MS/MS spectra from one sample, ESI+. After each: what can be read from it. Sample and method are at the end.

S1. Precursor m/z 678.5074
223.095; 17 = C12H15O4+
225.223; 11
259.133; 8 = C16H19O3+
300.264; 13
359.086; 14
364.958; 12
372.899; 8
388.221; 12
402.095; 8
427.117; 11
427.203; 8
428.946; 12
472.912; 9
477.876; 13
479.669; 8
515.028; 13
523.473; 100 = C33H63O4+
524.480; 37
525.472; 10
577.373; 8
577.517; 12
609.792; 10
622.336; 8
624.240; 15
648.154; 10
658.417; 15
676.293; 8
676.843; 8
ID: Tentatively the lipid PE 31:0 (C36H72NO8P, [M+H]+). Estimated probability 0.60. tR 7.5 min.

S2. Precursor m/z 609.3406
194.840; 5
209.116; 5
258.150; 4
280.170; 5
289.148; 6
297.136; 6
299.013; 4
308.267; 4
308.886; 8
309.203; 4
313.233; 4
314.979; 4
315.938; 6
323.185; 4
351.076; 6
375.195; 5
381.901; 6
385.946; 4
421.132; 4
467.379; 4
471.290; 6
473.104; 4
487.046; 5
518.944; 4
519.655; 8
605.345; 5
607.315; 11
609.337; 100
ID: Tentative composition C34H50NaO8+. This ion alone may not settle the call. tR 7.5 min.

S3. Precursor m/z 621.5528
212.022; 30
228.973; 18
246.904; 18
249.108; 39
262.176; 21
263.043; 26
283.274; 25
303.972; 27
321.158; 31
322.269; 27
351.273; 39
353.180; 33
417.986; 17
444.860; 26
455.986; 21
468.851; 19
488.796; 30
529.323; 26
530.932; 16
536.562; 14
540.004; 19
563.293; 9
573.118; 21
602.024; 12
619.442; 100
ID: Tentative composition C36H74N2NaO4+. This ion alone may not settle the call. tR 7.5 min.

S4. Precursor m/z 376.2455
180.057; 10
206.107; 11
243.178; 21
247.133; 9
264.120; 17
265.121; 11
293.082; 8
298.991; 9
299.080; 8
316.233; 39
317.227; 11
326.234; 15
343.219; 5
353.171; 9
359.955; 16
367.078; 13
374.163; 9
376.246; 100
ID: Tentative composition C20H35NNaO4+. A better scan would help confirm this. tR 7.5 min.

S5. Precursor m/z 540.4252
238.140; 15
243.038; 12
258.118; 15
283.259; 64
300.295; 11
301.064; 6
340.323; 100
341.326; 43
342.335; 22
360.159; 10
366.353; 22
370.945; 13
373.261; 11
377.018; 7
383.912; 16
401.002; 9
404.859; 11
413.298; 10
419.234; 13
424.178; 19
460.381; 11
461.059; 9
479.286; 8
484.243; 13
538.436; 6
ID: Tentative composition C31H58NO6+. Some main peaks are unassigned, so the spectrum may be mixed. tR 7.5 min.

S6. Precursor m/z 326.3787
186.222; 22 = C12H28N+
227.215; 7
242.874; 7
326.379; 100 = C22H48N+ (precursor)
ID: [M]+ of C22H48N; a weak lead is Didecyl-dimethylammonium, CCCCCCCCCC[N+](C)(C)CCCCCCCCCC or something close to it. Class: Organonitrogen compounds. Estimated probability 0.64. tR 7.6 min.
Ranked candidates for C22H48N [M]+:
- Didecyl-dimethylammonium, CCCCCCCCCC[N+](C)(C)CCCCCCCCCC: 0.49
- none of these: 0.51

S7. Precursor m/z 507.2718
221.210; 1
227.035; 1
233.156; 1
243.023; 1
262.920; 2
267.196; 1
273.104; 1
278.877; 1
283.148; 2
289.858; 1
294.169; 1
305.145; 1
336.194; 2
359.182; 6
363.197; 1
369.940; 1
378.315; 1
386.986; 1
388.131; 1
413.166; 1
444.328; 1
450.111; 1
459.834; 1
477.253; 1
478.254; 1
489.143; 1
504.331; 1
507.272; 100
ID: Tentative composition C29H40NaO6+. tR 7.7 min.

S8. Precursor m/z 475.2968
234.831; 5
235.010; 6
251.048; 69 = C12H12O4P+
252.047; 8
305.124; 7
307.108; 100 = C16H20O4P+
308.112; 32
325.126; 5
328.127; 7
329.136; 4
362.153; 14
363.173; 56 = C20H28O4P+
364.180; 30 = C20H29O4P+•
365.327; 6
400.903; 5
410.004; 4
415.211; 5
436.236; 10
437.154; 8
437.250; 4
469.871; 5
473.323; 7
473.475; 8
ID: C28H44O4P+; most likely C28H43O4P as [M+H]+. No structure assigned. A better scan would help confirm this. Estimated probability 0.72. tR 7.8 min.
Ranked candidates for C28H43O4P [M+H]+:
- CC(C)(C)CC(C)(C)c1ccc(OP(=O)(O)Oc2ccc(C(C)(C)CC(C)(C)C)cc2)cc1: 0.26
- bis(2,4-ditert-butylphenyl) hydrogen phosphate, CC(C)(C)c1ccc(OP(=O)(O)Oc2ccc(C(C)(C)C)cc2C(C)(C)C)c(C(C)(C)C)c1: 0.08
- bis(4-octylphenyl) hydrogen phosphate, CCCCCCCCc1ccc(OP(=O)(O)Oc2ccc(CCCCCCCC)cc2)cc1: 0.06
- CC(C)C(c1ccc(OP(=O)(O)Oc2ccc(C(C(C)C)C(C)(C)C)cc2)cc1)C(C)(C)C: 0.03
- none of these: 0.57

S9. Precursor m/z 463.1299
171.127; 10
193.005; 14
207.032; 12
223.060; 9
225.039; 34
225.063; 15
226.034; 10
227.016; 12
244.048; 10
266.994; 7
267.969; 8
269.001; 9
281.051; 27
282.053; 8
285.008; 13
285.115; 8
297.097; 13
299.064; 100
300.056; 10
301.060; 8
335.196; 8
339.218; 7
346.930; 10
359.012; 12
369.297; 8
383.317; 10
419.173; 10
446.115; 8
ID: Formula: undetermined. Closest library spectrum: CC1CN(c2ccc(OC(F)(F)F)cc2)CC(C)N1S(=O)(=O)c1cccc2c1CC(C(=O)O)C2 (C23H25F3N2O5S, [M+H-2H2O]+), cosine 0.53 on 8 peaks; too weak to name it. tR 7.8 min.

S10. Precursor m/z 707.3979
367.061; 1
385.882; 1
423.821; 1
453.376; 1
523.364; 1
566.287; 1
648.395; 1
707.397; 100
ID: Tentative composition C36H60NaO12+. A better scan would help confirm this. tR 7.9 min.

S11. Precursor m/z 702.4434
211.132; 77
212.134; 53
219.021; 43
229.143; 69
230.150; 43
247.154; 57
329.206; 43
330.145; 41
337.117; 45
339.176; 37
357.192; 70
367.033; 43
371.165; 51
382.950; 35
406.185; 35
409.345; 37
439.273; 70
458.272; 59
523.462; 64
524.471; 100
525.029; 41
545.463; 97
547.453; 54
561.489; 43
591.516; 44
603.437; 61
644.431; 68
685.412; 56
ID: Tentative composition C36H64NO12+. A better scan would help confirm this. tR 8.0 min.

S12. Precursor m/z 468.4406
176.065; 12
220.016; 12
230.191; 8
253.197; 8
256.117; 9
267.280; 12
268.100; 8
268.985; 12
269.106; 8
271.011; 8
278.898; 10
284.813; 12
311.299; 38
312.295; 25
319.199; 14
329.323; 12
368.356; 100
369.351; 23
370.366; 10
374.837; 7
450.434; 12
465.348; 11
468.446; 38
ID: Tentative composition C29H58NO3+. tR 8.1 min.

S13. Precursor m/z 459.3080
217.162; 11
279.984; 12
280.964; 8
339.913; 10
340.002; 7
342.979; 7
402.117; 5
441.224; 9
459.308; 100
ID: Tentative composition C28H43O5+. A better scan would help confirm this. tR 8.1 min.

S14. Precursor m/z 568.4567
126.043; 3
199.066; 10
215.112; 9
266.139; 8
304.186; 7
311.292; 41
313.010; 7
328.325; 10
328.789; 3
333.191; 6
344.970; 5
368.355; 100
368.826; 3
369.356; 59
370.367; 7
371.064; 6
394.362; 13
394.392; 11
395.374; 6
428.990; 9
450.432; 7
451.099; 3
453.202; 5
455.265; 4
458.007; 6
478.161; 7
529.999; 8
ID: Tentative composition C33H62NO6+. A better scan would help confirm this. tR 8.2 min.

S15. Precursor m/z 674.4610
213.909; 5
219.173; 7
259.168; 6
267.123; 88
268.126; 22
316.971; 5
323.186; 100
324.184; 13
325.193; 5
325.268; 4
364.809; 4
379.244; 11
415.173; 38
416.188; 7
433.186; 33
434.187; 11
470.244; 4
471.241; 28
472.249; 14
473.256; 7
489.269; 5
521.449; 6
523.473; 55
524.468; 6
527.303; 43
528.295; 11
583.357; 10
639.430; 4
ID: Tentative composition C39H64NO8+. A better scan would help confirm this. tR 8.2 min.

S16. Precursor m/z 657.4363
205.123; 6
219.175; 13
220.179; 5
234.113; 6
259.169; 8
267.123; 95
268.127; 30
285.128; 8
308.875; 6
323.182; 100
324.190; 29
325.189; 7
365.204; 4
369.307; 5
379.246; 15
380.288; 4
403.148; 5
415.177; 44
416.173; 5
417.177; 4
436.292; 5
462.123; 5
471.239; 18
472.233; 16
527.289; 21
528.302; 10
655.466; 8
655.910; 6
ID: Tentative composition C39H61O8+. A better scan would help confirm this. tR 8.2 min.

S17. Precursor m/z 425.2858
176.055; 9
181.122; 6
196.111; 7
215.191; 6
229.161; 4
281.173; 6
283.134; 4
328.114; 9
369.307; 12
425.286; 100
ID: Tentative composition C22H42NaO6+. This ion alone may not settle the call. tR 8.2 min.

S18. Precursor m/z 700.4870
199.053; 11
303.997; 9
308.184; 10
337.104; 12
369.269; 7
414.253; 9
419.220; 6 = C20H36O7P+
433.250; 9
442.695; 8
445.030; 5
467.284; 6
470.232; 8
480.110; 9
488.871; 10
500.333; 6 = C23H51NO8P+
504.350; 9
523.473; 100 = C33H63O4+
524.476; 9
545.457; 27 = C35H61O4+
546.451; 22
555.042; 7
619.311; 10
643.427; 32
644.412; 6
644.444; 7
661.892; 8
666.692; 7
686.499; 11
ID: Tentative composition C36H72NNaO8P+. Class: Glycerophospholipids. Estimated probability 0.81. tR 8.3 min.

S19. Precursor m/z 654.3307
207.215; 2
211.100; 2
247.238; 2
264.897; 2
269.323; 3
270.142; 3
306.159; 2
337.013; 5
338.041; 2
377.119; 2
393.083; 3
449.156; 2
511.455; 4
525.178; 34 = C25H35O8P2+
526.182; 6
527.206; 3
572.733; 2
581.241; 100 = C29H43O8P2+
582.246; 46
583.252; 6
584.264; 2
618.460; 6
636.473; 3
637.305; 33 = C33H51O8P2+
638.307; 15
639.301; 4
ID: Tentative composition C33H54NO8P2+. The call may need more than this one scan. Estimated probability 0.68. tR 8.3 min.
Ranked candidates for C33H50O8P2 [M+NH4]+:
- CC(C)(C)c1ccc(OP2(=O)OCC3(CO2)COP(=O)(Oc2ccc(C(C)(C)C)cc2C(C)(C)C)OC3)c(C(C)(C)C)c1: 0.34
- none of these: 0.66

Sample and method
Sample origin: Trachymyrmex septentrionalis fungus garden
Acquired on: maXis
Material: fungus garden
Method: C18 reversed phase, ESI, maXis Q-TOF
Extract: dichloromethane/methanol
Data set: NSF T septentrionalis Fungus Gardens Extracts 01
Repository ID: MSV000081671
